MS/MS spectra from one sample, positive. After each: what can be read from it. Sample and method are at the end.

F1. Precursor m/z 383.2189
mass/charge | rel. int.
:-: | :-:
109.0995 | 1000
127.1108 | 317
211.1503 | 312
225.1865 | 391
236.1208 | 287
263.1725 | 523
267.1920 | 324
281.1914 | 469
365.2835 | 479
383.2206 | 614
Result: Tentative composition C24H31O4+. Some main peaks are unassigned, so the spectrum may be mixed. Observed at 8.1 min.

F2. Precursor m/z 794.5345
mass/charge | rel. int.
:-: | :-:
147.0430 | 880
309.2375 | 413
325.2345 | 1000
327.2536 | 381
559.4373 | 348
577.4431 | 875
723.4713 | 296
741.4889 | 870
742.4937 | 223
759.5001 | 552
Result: Precursor loses H2O + NH3 to 759.5001. Observed at 8.1 min.

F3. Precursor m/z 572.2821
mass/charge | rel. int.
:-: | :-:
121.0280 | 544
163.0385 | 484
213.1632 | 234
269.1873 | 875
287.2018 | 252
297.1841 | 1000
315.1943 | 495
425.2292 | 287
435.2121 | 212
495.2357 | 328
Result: Ion C31H42NO9+, likely [M+NH4]+ of C31H38O9; structure open. Estimated probability 0.78. Observed at 8.2 min.
Fragment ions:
  495.2357 C29H35O7+ (loss of C2H7NO2)
  425.2292 C26H33O5+
  315.1943 C20H27O3+
  297.1841 C20H25O2+
  213.1632 C16H21+
  163.0385 C9H7O3+
  121.0280 C7H5O2+

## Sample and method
Source given for the study: eudicotyledons
MS platform: Maxis II q-TOF
Preparation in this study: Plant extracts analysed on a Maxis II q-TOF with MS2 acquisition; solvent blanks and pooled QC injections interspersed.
Dataset: Various plant parts
Accession: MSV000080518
